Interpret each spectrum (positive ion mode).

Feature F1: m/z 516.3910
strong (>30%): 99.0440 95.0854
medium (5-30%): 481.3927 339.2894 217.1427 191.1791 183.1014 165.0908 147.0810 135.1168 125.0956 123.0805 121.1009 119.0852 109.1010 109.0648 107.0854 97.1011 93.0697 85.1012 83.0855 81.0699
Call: Ion formula probably C28H54NO7+. Retention 472 s.
Peak assignments: 81.0699 C6H9+; 83.0855 C6H11+; 85.1012 C6H13+; 93.0697 C7H9+; 95.0854 C7H11+; 97.1011 C7H13+; 99.0440 C5H7O2+; 107.0854 C8H11+; 109.0648 C7H9O+; 109.1010 C8H13+; 119.0852 C9H11+; 135.1168 C10H15+; 147.0810 C10H11O+; 165.0908 C10H13O2+; 183.1014 C10H15O3+; 191.1791 C14H23+; 217.1427 C11H21O4+; 339.2894 C21H39O3+

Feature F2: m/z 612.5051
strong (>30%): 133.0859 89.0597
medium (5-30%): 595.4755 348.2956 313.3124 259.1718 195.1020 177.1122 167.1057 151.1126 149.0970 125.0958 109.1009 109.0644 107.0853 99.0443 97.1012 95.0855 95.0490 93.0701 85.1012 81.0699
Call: Ion formula probably C32H70NO9+. Retention 472 s.
Structure candidates for C32H66O9 [M+NH4]+, most likely first: CCCCCCCCCCCCCCCCOCCOCCOCCOCCOCCOCCOCCOCCO: 43%; something else: 57%
Peak assignments: 81.0699 C6H9+; 85.1012 C6H13+; 93.0701 C7H9+; 95.0490 C6H7O+; 95.0855 C7H11+; 97.1012 C7H13+; 99.0443 C5H7O2+; 107.0853 C8H11+; 109.0644 C7H9O+; 109.1009 C8H13+; 149.0970 C10H13O+; 151.1126 C10H15O+; 167.1057 C10H15O2+; 195.1020 C11H15O3+; 595.4755 C32H67O9+ loss of NH3

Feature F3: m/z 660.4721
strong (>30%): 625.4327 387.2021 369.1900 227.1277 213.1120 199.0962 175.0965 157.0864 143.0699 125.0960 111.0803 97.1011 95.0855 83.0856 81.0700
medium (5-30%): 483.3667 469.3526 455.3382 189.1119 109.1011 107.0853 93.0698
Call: Precursor loses H2O + NH3 to 625.4327. Small ions: 157.0864 C8H13O3+, 111.0803 C7H11O+, 109.1011 C8H13+, 107.0853 C8H11+, 97.1011 C7H13+, 95.0855 C7H11+, 93.0698 C7H9+, 83.0856 C6H11+, 81.0700 C6H9+. Retention 472 s.

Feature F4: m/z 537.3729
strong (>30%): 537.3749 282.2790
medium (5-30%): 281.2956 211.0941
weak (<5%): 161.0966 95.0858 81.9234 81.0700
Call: Ion formula probably C29H54NaO7+. This ion alone may not settle the call. Retention 474 s.

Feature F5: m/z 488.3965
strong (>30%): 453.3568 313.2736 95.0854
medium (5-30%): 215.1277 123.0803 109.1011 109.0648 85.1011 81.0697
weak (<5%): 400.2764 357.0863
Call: Ion formula probably C27H54NO6+. Retention 476 s.
Peak assignments: 81.0697 C6H9+; 85.1011 C6H13+; 95.0854 C7H11+; 109.0648 C7H9O+; 109.1011 C8H13+; 215.1277 C11H19O4+; 313.2736 C19H37O3+; 453.3568 C27H49O5+ loss of H2O + NH3

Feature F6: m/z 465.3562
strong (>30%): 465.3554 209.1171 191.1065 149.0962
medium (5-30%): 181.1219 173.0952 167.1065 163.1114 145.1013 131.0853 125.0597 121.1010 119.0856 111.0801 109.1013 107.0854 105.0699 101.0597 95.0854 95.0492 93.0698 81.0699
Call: Ion C28H49O5+, likely [M+H]+ of C28H48O5; structure open. This scan alone may not settle the call. Retention 480 s.
Peak assignments: 81.0699 C6H9+; 93.0698 C7H9+; 95.0492 C6H7O+; 95.0854 C7H11+; 101.0597 C5H9O2+; 105.0699 C8H9+; 107.0854 C8H11+; 109.1013 C8H13+; 111.0801 C7H11O+; 119.0856 C9H11+; 125.0597 C7H9O2+; 131.0853 C10H11+; 149.0962 C10H13O+; 163.1114 C11H15O+; 167.1065 C10H15O2+; 173.0952 C12H13O+; 181.1219 C11H17O2+; 191.1065 C12H15O2+; 209.1171 C12H17O3+; 465.3554 C28H49O5+ precursor

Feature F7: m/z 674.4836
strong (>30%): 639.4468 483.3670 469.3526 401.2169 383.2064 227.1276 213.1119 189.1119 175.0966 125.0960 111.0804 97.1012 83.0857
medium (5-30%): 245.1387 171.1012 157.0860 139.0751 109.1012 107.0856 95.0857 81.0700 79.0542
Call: Ion formula probably C36H68NO10+. Retention 480 s.
Peak assignments: 79.0542 C6H7+; 81.0700 C6H9+; 83.0857 C6H11+; 95.0857 C7H11+; 97.1012 C7H13+; 107.0856 C8H11+; 109.1012 C8H13+; 111.0804 C7H11O+; 139.0751 C8H11O2+; 157.0860 C8H13O3+; 171.1012 C9H15O3+; 175.0966 C8H15O4+; 189.1119 C9H17O4+; 213.1119 C11H17O4+; 227.1276 C12H19O4+; 245.1387 C12H21O5+; 401.2169 C20H33O8+; 469.3526 C27H49O6+; 483.3670 C28H51O6+; 639.4468 C36H63O9+ loss of H2O + NH3

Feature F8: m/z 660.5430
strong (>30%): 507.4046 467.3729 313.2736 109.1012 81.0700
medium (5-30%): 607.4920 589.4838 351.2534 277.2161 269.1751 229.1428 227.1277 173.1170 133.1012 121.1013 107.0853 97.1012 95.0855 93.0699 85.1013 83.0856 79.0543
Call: Ion formula probably C37H74NO8+. This ion alone may not settle the call. Retention 481 s.
Peak assignments: 79.0543 C6H7+; 81.0700 C6H9+; 83.0856 C6H11+; 85.1013 C6H13+; 93.0699 C7H9+; 95.0855 C7H11+; 97.1012 C7H13+; 107.0853 C8H11+; 109.1012 C8H13+; 173.1170 C9H17O3+; 227.1277 C12H19O4+; 229.1428 C12H21O4+; 269.1751 C15H25O4+; 277.2161 C18H29O2+; 313.2736 C19H37O3+; 351.2534 C21H35O4+; 589.4838 C37H65O5+ loss of H9NO3; 607.4920 C37H67O6+ loss of 2 H2O + NH3

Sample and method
Source given for the study: Homo sapiens
Acquired on: Q Exactive
Study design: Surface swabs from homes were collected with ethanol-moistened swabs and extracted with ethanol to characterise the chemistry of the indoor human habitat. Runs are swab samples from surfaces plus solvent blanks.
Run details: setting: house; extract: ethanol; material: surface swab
Data set: Homechem LCMS data
Keywords: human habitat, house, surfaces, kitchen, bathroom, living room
